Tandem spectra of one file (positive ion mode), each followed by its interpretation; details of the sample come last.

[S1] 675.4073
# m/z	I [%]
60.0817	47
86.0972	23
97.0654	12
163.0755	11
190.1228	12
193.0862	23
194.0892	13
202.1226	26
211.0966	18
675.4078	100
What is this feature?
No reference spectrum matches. No confident formula. By mass alone: 97.0654 C6H9O+, 86.0972 C5H12N+. Collision energy 27.5.

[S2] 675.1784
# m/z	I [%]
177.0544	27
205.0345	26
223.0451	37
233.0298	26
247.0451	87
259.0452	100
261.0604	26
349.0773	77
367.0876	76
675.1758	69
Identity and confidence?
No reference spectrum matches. Tentative formulas, best first: C28H35O19+, score 0.69. If right, neutral C28H34O19, [M+H]+. Collision energy 27.5.

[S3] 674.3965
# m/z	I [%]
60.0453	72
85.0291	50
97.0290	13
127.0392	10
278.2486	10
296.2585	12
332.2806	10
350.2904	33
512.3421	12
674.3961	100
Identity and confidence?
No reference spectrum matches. No confident formula. Losses from the precursor: C12H20O10 to 350.2904. By mass alone: 127.0392 C6H7O3+, 97.0290 C5H5O2+, 85.0291 C4H5O2+. Collision energy 27.5.

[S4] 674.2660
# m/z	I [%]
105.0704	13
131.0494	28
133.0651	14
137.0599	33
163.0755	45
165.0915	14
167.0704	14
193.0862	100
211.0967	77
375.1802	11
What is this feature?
Best ion formula, uncertain: C30H44NO16+. Confidence 0.85. Collision energy 27.5.

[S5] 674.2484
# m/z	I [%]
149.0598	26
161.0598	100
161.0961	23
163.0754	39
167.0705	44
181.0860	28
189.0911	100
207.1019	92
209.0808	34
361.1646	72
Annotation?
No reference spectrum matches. No confident formula. Collision energy 27.5.

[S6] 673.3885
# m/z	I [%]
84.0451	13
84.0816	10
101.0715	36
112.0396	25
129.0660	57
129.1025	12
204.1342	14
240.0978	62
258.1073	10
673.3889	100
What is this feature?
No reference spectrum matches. No confident formula. By mass alone: 129.0660 C5H9N2O2+, 112.0396 C5H6NO2+, 101.0715 C4H9N2O+. Collision energy 27.5.

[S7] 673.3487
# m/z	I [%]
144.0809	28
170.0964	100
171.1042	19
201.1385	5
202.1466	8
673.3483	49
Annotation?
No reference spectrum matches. Tentative formulas, best first: C39H49N2O8+, score 0.17. By mass alone: 170.0964 C12H12N+, 144.0809 C10H10N+. Collision energy 27.5.

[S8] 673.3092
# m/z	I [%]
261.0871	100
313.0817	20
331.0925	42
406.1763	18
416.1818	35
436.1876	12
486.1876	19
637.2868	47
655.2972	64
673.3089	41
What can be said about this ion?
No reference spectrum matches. Tentative formulas, best first: C33H45N4O11+, score 0.09. Collision energy 27.5.

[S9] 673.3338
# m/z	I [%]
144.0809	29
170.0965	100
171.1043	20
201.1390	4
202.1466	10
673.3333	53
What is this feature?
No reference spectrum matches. Tentative formulas, best first: C35H49N2O11+, score 0.26. By mass alone: 170.0965 C12H12N+, 144.0809 C10H10N+. Collision energy 27.5.

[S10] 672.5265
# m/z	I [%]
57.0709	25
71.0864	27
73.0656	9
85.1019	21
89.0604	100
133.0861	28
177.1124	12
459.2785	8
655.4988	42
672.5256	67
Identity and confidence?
[M+NH4]+ of C34H70O11; a weak lead is CCCCCCCCCCCCCCOCCOCCOCCOCCOCCOCCOCCOCCOCCOCCO or something close to it. Confidence 0.58. Collision energy 27.5.
Chance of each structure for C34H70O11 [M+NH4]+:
- CCCCCCCCCCCCCCOCCOCCOCCOCCOCCOCCOCCOCCOCCOCCO, p=58%
- something else, p=42%

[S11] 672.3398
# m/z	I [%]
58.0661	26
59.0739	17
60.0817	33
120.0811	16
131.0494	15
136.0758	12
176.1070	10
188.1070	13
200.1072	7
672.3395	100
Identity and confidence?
Ion C37H46N5O7+, likely [M+H]+ of C37H45N5O7; structure open. Confidence 0.84. Collision energy 27.5.

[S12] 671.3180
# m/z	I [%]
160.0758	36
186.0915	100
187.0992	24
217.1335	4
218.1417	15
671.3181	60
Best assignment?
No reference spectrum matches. Tentative formulas, best first: C35H47N2O11+, score 0.23. Collision energy 27.5.

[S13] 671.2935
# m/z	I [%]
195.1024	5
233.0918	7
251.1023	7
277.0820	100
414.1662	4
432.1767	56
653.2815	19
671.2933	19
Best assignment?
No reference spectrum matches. Tentative formulas, best first: C33H43N4O11+, score 0.13. Collision energy 27.5.

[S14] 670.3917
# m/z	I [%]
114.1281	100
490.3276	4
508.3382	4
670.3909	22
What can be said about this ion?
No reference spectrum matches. Tentative formulas, best first: C33H56N3O11+, score 0.20. By mass alone: 114.1281 C7H16N+. Collision energy 27.5.

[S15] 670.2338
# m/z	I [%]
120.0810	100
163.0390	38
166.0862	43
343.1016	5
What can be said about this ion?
Best ion formula, uncertain: C30H40NO16+. Confidence 0.68. Collision energy 27.5.

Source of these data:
Organism listed for the study: Selaginella moellendorffii
Acquired on: Q Exactive
Study: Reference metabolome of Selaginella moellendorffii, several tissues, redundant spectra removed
